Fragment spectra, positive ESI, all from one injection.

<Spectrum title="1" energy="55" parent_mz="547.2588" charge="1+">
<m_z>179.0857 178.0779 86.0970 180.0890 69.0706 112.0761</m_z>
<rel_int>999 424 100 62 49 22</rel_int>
<label>"C14H11+" "C14H10+•" "C5H12N+" "" "C5H9+" ""</label>
</Spectrum>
Ion formula probably C35H35N2O4+. Retention time: 856 s.

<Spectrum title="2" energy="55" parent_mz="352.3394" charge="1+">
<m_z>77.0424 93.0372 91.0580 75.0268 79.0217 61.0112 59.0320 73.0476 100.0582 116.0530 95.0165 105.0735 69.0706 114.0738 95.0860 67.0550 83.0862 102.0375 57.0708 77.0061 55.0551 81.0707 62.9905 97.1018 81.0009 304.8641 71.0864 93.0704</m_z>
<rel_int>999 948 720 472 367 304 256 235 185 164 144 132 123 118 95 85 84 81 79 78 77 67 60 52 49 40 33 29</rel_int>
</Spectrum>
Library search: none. No formula scored well. Small ions: 97.1018 C7H13+, 95.0860 C7H11+, 83.0862 C6H11+, 81.0707 C6H9+, 69.0706 C5H9+. Retention time: 856 s.

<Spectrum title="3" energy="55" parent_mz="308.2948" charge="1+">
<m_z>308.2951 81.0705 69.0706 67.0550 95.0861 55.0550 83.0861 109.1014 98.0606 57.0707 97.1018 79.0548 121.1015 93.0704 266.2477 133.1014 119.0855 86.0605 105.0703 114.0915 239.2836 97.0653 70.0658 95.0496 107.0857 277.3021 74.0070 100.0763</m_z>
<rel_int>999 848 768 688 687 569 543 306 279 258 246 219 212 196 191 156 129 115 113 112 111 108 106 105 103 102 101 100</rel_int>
<label>"C20H38NO+ (precursor)" "C6H9+" "C5H9+" "C5H7+" "C7H11+" "C4H7+" "C6H11+" "C8H13+" "C5H8NO+" "C4H9+" "C7H13+" "C6H7+" "C9H13+" "C7H9+" "" "C10H13+" "C9H11+" "C4H8NO+" "C8H9+" "C6H12NO+" "" "C6H9O+" "C4H8N+" "C6H7O+" "C8H11+" "" "" "C5H10NO+"</label>
</Spectrum>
A weak lead: FA 20:2 amide, C20H37NO, [M+H]+. Retention time: 856 s.

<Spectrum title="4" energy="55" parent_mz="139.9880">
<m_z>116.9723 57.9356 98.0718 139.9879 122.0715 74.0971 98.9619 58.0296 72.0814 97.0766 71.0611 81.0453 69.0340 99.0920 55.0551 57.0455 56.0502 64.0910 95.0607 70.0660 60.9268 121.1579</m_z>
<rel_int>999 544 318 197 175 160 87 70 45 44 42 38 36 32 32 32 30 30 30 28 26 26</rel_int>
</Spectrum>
Probably not a sample metabolite as such: nickel adduct ion, NiC4H6N2+. The spectrum may be mixed. Retention time: 856 s.

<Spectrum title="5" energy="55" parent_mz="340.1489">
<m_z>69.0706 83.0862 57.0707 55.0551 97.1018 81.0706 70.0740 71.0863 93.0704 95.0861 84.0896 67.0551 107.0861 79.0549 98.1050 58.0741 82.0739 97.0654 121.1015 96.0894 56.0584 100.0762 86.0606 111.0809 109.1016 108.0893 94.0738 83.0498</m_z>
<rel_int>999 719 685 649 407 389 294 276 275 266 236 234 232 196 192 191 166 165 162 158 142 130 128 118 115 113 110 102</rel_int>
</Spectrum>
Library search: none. No formula scored well. Small ions: 121.1015 C9H13+, 111.0809 C7H11O+, 109.1016 C8H13+, 107.0861 C8H11+, 100.0762 C5H10NO+, 97.1018 C7H13+, 97.0654 C6H9O+, 95.0861 C7H11+, 93.0704 C7H9+, 86.0606 C4H8NO+, 83.0862 C6H11+, 83.0498 C5H7O+, 81.0706 C6H9+, 79.0549 C6H7+, 71.0863 C5H11+, 69.0706 C5H9+. The spectrum may be mixed. Retention time: 856 s.

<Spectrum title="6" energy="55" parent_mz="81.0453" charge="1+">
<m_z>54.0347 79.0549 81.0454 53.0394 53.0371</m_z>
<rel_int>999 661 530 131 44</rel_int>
<label>"C3H4N+" "" "C4H5N2+ (precursor)" "" ""</label>
</Spectrum>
Likely formula C4H4N2 ([M+H]+, ion C4H5N2+). Retention time: 856 s.
Chance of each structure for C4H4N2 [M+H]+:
  0.28 Pyrazine, c1cnccn1
  0.16 Pyrimidine, c1cncnc1
  0.05 Pyridazine, c1ccnnc1
  0.51 none of these

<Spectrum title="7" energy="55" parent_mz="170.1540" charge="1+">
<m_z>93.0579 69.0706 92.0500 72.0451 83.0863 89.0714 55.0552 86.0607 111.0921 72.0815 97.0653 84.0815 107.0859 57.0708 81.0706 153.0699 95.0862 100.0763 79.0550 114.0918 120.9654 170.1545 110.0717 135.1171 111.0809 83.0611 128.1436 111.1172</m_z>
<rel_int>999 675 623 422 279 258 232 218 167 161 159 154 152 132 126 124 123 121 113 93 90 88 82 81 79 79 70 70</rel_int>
<label>"" "C5H9+" "" "C3H6NO+" "C6H11+" "" "C4H7+" "C4H8NO+" "" "C4H10N+" "C6H9O+" "C5H10N+" "C8H11+" "C4H9+" "C6H9+" "" "C7H11+" "C5H10NO+" "C6H7+" "C6H12NO+" "" "C10H20NO+ (precursor)" "" "C10H15+" "C7H11O+" "" "C8H18N+" "C8H15+"</label>
</Spectrum>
Likely formula C10H19NO ([M+H]+, ion C10H20NO+). Retention time: 856 s.

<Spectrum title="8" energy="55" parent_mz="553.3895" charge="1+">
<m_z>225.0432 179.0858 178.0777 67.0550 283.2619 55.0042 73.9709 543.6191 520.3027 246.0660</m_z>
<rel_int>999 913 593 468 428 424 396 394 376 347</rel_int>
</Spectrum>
Ion formula C30H58NaO5S+; adduct and structure open. This ion alone may not settle the call. Retention time: 857 s.

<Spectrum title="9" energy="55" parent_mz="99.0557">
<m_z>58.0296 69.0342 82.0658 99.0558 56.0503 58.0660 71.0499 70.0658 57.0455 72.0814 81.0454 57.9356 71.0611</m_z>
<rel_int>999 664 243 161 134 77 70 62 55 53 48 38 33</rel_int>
<label>"C2H4NO+" "" "" "C4H7N2O+ (precursor)" "C3H6N+" "" "" "" "C2H5N2+" "" "C4H5N2+" "" ""</label>
</Spectrum>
Ion formula probably C4H7N2O+. The spectrum may be mixed. Retention time: 857 s.

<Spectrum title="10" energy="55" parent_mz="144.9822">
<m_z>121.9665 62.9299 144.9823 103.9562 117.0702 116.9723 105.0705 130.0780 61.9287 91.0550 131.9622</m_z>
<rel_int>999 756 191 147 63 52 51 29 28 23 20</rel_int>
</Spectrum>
Reads as inorganic or metal-containing ion. This scan alone may not settle the call. Retention time: 857 s.

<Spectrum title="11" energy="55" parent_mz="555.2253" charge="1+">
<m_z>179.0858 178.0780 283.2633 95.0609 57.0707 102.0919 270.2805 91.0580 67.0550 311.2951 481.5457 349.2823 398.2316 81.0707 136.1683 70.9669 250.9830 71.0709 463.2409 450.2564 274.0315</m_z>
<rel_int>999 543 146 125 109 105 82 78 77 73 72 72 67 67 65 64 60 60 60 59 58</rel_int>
<label>"C14H11+" "C14H10+•" "" "C5H7N2+" "C4H9+" "C5H12NO+" "" "" "C5H7+" "" "" "" "" "C6H9+" "" "" "" "" "C31H31N2O2+" "" ""</label>
</Spectrum>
Likely formula C34H32N2O4 ([M+Na]+, ion C34H32N2NaO4+). This ion alone may not settle the call. Retention time: 858 s.

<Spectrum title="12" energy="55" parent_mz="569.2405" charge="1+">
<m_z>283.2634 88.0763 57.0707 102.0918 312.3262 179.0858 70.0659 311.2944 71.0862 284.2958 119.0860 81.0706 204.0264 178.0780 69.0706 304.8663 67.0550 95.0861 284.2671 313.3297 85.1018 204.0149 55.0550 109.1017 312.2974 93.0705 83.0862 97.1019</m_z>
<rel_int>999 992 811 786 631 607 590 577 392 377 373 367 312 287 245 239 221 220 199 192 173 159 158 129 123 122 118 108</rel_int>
<label>"" "C4H10NO+" "C4H9+" "C5H12NO+" "" "C14H11+" "C4H8N+" "" "C5H11+" "" "C9H11+" "C6H9+" "" "C14H10+•" "C5H9+" "" "C5H7+" "C7H11+" "" "" "C6H13+" "C7H5N2NaO4+•" "C4H7+" "C8H13+" "" "C7H9+" "C6H11+" "C7H13+"</label>
</Spectrum>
Likely formula C35H34N2O4 ([M+Na]+, ion C35H34N2NaO4+). This ion alone may not settle the call. Retention time: 858 s.

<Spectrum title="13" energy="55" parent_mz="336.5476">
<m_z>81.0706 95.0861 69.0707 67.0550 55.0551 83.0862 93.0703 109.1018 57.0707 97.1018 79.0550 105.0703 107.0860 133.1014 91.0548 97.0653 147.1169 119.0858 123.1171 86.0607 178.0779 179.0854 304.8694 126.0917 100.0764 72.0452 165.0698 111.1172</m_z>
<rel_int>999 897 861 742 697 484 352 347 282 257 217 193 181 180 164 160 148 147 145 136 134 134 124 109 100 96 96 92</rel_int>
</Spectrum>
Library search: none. No formula scored well. Small ions: 133.1014 C10H13+, 126.0917 C7H12NO+, 123.1171 C9H15+, 119.0858 C9H11+, 111.1172 C8H15+, 109.1018 C8H13+, 107.0860 C8H11+, 105.0703 C8H9+, 100.0764 C5H10NO+, 97.1018 C7H13+, 97.0653 C6H9O+, 95.0861 C7H11+, 93.0703 C7H9+, 91.0548 C7H7+, 86.0607 C4H8NO+, 83.0862 C6H11+, 81.0706 C6H9+, 79.0550 C6H7+, 72.0452 C3H6NO+. Commonly read as 91.0548 (benzyl or tropylium), though other structures fit. Retention time: 859 s.

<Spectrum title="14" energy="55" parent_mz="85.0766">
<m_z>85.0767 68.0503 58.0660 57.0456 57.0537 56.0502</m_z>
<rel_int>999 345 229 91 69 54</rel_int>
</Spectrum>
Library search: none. No formula scored well. Precursor loses NH3 to 68.0503, HCN to 58.0660. Small ions: 68.0503 C4H6N+. The spectrum may be mixed. Retention time: 859 s.

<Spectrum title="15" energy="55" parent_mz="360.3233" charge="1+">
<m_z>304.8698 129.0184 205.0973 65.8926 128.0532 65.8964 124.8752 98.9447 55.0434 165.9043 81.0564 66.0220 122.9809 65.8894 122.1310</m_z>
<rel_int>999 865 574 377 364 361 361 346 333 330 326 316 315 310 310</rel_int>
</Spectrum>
Ion formula C22H43NNaO+; adduct and structure open. This ion alone may not settle the call. Some main peaks are unassigned, so the spectrum may be mixed. Retention time: 859 s.

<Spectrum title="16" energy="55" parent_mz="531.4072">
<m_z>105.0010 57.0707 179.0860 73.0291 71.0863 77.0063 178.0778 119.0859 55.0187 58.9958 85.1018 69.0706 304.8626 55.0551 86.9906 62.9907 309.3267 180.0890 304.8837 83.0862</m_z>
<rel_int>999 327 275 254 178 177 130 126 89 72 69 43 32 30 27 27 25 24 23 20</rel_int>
<label>"C3H5O2S+" "C4H9+" "" "C3H5O2+" "C5H11+" "C2H5OS+" "" "C9H11+" "C3H3O+" "C2H3S+" "C6H13+" "C5H9+" "" "" "" "" "" "" "" ""</label>
</Spectrum>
[M+H]+ of C30H58O5S; probably CCCCCCCCCCCCOC(=O)CCSCCC(=O)OCCCCCCC(O)CCCCC or a near isomer. Likely class: Carboxylic acids and derivatives. Retention time: 860 s.
Chance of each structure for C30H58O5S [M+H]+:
  0.30 Didodecyl 3,3'-sulphinylbispropionate, CCCCCCCCCCCCOC(=O)CC[S+]([O-])CCC(=O)OCCCCCCCCCCCC
  0.05 CCCCCCCCCCCCOC(=O)CCSCCC(=O)OCCCCCCC(O)CCCCC
  0.04 CCCCCCCCCCCCOC(=O)CCSCC(O)C(=O)OCCCCCCCCCCCC
  0.03 CC(C)CCCCCCCCCOC(=O)CC[S+]([O-])CCC(=O)OCCCCCCCCCC(C)C (in silico)
  0.03 CCCCCCCCCCCCOC(=O)CCSCCC(=O)OCCCCCCCCCCCCO (in silico)
  0.55 none of these

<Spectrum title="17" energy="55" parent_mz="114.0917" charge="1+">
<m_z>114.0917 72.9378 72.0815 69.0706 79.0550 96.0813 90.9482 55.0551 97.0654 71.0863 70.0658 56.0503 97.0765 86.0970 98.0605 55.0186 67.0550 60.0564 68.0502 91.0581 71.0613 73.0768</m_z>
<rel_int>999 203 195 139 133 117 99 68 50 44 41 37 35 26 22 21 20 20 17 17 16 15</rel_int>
<label>"C6H12NO+ (precursor)" "" "C4H10N+" "C5H9+" "C6H7+" "C6H10N+" "" "C4H7+" "C6H9O+" "C5H11+" "C4H8N+" "C3H6N+" "" "C5H12N+" "C5H8NO+" "C3H3O+" "C5H7+" "" "C4H6N+" "" "" ""</label>
</Spectrum>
Likely formula C6H11NO ([M+H]+, ion C6H12NO+). The spectrum may be mixed. Retention time: 860 s.
Chance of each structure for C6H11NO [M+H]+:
  0.18 Caprolactam, OC1=NCCCCC1
  0.06 3-iminohexan-2-one, CCCC(=N)C(C)=O
  0.76 none of these

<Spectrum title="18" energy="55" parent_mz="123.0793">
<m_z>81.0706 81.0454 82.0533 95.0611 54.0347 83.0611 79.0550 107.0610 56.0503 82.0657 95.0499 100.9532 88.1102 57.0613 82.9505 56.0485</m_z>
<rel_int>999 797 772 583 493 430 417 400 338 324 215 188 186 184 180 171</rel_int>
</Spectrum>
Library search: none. No formula scored well. Small ions: 107.0610 C6H7N2+, 95.0611 C5H7N2+, 95.0499 C6H7O+, 83.0611 C4H7N2+, 82.0657 C5H8N+, 81.0706 C6H9+, 81.0454 C4H5N2+, 79.0550 C6H7+. Retention time: 860 s.

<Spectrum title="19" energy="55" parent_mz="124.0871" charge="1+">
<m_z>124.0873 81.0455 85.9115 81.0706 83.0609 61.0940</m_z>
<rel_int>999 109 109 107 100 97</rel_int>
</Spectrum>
Ion formula C6H10N3+; adduct and structure open. Retention time: 861 s.

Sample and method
Species: Bacteroides fragilis
MS platform: Thermo Q-Exactive HF
Study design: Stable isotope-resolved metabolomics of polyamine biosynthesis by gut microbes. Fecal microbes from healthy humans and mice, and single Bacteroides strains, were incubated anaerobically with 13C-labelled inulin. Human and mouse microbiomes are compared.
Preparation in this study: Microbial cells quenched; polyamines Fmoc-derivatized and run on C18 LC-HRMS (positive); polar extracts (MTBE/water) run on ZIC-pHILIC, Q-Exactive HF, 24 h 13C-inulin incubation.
Time: 24 h
Treatment: 13C-labelled inulin tracer
Strain: ATCC 25285
Material: microbial cells
Method: Fmoc-derivatization-LC-HRMS
Dataset: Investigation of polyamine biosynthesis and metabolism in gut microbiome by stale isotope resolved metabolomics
